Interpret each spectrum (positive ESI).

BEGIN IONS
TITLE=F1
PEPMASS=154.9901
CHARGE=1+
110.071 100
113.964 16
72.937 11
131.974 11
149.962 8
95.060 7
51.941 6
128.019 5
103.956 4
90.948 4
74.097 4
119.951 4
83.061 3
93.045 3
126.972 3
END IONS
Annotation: Likely inorganic or metal-containing ion. tR 13 s.

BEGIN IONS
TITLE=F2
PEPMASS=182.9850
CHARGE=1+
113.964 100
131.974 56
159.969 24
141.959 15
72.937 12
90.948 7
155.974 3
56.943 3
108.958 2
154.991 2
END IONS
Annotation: Likely inorganic or metal-containing ion. tR 6 s.

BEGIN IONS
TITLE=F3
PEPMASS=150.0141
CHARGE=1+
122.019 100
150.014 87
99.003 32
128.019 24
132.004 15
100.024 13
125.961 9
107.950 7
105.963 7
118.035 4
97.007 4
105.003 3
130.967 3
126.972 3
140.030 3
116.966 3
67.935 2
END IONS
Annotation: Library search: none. Formula: undetermined. Precursor loses H2O to 132.004, CO to 122.019. tR 12 s.

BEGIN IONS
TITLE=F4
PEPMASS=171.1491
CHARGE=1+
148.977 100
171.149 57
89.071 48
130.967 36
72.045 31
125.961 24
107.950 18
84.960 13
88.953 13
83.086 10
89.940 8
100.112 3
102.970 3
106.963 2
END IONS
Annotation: Best ion formula, uncertain: C9H19N2O+. Much of the strong signal is not assigned to this ion. tR 6 s.

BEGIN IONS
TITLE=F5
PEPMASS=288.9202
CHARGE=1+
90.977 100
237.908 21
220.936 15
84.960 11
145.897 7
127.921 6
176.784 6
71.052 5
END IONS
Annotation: Likely inorganic or metal-containing ion. tR 8 s.

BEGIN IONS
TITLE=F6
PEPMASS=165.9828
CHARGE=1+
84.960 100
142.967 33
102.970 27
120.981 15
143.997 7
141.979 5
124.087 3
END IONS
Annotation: Likely inorganic or metal-containing ion. tR 8 s.

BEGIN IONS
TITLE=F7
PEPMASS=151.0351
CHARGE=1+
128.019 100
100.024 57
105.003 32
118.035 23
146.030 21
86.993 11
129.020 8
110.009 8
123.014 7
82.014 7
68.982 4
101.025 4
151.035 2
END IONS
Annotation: Reads as magnesium adduct ion (MgC5H7N2O2+). tR 13 s.

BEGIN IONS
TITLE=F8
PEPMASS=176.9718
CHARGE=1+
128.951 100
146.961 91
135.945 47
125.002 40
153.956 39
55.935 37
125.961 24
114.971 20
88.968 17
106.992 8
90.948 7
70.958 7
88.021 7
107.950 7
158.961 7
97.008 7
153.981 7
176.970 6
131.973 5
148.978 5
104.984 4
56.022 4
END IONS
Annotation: Likely inorganic or metal-containing ion. tR 5 s.

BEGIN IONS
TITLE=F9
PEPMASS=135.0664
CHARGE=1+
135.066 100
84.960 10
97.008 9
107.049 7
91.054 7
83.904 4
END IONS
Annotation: Best ion formula, uncertain: C6H7N4+. tR 11 s.

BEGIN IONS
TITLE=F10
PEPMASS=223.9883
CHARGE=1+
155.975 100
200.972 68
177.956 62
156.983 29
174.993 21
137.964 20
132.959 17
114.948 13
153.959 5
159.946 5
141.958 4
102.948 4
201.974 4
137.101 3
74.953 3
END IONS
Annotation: Likely inorganic or metal-containing ion. tR 6 s.

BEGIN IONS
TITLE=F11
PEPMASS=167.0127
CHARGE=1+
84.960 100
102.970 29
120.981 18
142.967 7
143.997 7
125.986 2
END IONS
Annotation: Likely inorganic or metal-containing ion. tR 6 s.

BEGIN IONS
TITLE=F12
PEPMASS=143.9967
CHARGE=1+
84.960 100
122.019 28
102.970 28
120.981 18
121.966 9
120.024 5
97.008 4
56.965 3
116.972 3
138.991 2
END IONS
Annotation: Likely inorganic or metal-containing ion. tR 10 s.

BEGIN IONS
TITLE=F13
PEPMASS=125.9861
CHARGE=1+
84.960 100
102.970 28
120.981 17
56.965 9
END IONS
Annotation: Reads as calcium adduct ion (CaC3H4NO2+). tR 13 s.

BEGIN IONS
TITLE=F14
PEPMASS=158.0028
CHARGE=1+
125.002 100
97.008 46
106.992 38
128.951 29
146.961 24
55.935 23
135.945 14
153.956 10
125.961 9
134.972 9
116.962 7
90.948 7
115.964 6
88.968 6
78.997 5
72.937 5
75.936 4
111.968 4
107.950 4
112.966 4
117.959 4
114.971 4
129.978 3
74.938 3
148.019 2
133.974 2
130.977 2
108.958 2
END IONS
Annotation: Likely inorganic or metal-containing ion. This scan alone may not settle the call. tR 13 s.

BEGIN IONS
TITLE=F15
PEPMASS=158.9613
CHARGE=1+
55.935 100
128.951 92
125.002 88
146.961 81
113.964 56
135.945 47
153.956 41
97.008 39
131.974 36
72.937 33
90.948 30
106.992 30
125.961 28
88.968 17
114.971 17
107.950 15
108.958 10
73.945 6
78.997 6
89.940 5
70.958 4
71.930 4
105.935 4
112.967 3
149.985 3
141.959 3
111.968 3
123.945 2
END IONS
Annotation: Likely inorganic or metal-containing ion. tR 5 s.

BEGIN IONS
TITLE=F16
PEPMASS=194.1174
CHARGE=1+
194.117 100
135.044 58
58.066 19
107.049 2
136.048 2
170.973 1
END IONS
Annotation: [M]+ of C11H16NO2; a weak lead is (4-carboxyphenyl)methyl-trimethylazanium, C[N+](C)(C)Cc1ccc(C(=O)O)cc1 or something close to it. tR 5 s.
Peak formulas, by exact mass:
- 194.117 = C11H16NO2+ (precursor)
- 135.044 = C8H7O2+ (C3H9N lost)
- 107.049 = C7H7O+ (C4H9NO lost)
- 58.066 = C3H8N+
Possible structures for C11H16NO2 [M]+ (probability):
- (4-carboxyphenyl)methyl-trimethylazanium, C[N+](C)(C)Cc1ccc(C(=O)O)cc1: 0.35
- (3-carboxyphenyl)methyl-trimethylazanium, C[N+](C)(C)Cc1cccc(C(=O)O)c1: 0.06
- none of these: 0.59

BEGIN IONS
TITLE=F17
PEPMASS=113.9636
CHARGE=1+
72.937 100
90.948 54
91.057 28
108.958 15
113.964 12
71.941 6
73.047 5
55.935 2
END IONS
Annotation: Reads as iron adduct ion (FeC2H4NO+). tR 7 s.

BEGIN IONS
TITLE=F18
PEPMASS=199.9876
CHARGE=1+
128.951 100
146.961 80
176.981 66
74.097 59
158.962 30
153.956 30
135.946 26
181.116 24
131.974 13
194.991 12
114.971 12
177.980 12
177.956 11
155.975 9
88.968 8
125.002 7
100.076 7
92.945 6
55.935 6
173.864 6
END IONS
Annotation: Likely inorganic or metal-containing ion. tR 7 s.

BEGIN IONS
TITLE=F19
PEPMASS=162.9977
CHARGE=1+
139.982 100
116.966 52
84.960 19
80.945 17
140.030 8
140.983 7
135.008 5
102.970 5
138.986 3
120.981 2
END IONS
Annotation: Likely inorganic or metal-containing ion. tR 7 s.

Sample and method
Sample origin: Homo sapiens
Mass spectrometer: Q Exactive
Study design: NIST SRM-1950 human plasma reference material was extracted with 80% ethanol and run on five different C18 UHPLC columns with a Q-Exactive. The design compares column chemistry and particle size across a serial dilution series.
Run details: material: serum (NIST SRM 1950); dose: dilution factor 125; method: Kinetex 2.6 um C18; extract: 80% ethanol
Study: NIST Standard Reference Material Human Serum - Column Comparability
Keywords: GNPS, NIST, Serum, Chromatography
Repository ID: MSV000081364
